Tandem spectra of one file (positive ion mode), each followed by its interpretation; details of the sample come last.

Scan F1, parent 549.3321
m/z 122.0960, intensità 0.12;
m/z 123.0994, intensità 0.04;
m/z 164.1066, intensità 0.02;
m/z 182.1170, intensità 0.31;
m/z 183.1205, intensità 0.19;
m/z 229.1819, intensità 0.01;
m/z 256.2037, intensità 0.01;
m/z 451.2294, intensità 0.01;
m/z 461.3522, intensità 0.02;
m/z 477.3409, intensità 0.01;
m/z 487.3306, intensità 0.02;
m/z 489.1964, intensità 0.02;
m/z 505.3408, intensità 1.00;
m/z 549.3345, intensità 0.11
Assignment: Losses from the precursor: CO2 to 505.3408. By mass alone: 122.0960 C8H12N+. Formula candidates: C33H45N2O5+ 0.48. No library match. tR 6.6 min.

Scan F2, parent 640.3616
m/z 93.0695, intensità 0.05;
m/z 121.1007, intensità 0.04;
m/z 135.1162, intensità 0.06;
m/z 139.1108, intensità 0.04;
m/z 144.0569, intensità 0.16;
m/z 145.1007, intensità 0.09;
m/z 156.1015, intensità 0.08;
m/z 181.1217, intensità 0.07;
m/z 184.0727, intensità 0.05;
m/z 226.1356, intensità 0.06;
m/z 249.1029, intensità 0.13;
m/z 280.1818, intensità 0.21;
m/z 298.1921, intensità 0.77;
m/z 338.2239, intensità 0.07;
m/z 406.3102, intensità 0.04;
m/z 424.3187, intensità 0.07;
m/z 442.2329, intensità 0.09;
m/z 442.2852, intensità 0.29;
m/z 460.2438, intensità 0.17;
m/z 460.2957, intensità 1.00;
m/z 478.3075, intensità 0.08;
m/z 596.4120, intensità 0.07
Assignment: Losses from the precursor: C6H12O6 to 460.2957. By mass alone: 156.1015 C8H14NO2+, 145.1007 C11H13+, 135.1162 C10H15+. Formula candidates: C33H55NO9P+ 0.22. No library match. tR 7.1 min.

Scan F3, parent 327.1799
m/z 89.0591, intensità 0.17 C4H9O2+;
m/z 95.0845, intensità 0.05 C7H11+;
m/z 133.0854, intensità 0.17 C6H13O3+;
m/z 179.1063, intensità 0.09 C11H15O2+;
m/z 197.1520, intensità 0.05 C12H21O2+;
m/z 207.1010, intensità 0.25 C12H15O3+;
m/z 225.1111, intensità 0.34 C12H17O4+;
m/z 235.0956, intensità 0.23;
m/z 235.1680, intensità 0.18 C15H23O2+ (C2H4O4 lost);
m/z 253.1062, intensità 1.00 C13H17O5+ (C4H10O lost);
m/z 253.1570, intensità 0.04;
m/z 263.1626, intensità 0.21 C16H23O3+ (CH2O2 + H2O lost);
m/z 267.1383, intensità 0.08;
m/z 271.1166, intensità 0.28 C13H19O6+ (C4H8 lost);
m/z 281.1516, intensità 0.08;
m/z 281.1736, intensità 0.70 C16H25O4+ (CH2O2 lost);
m/z 285.1460, intensità 0.05;
m/z 285.1835, intensità 0.05;
m/z 291.1172, intensità 0.06;
m/z 299.1621, intensità 0.06;
m/z 309.1453, intensità 0.10;
m/z 309.1792, intensità 0.07
Assignment: Ion formula probably C17H27O6+. Estimated probability 0.88. tR 7.0 min.

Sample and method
Source given for the study: environmental samples
MS platform: LTQ Orbitrap Elite
Run details: setting: surf zone; method: LC-MS/MS positive mode, LTQ Orbitrap Elite; extract: PPL solid-phase extraction; latitude and longitude as deposited: 32.87 N, 117.26 W; material: seawater or river water
Title: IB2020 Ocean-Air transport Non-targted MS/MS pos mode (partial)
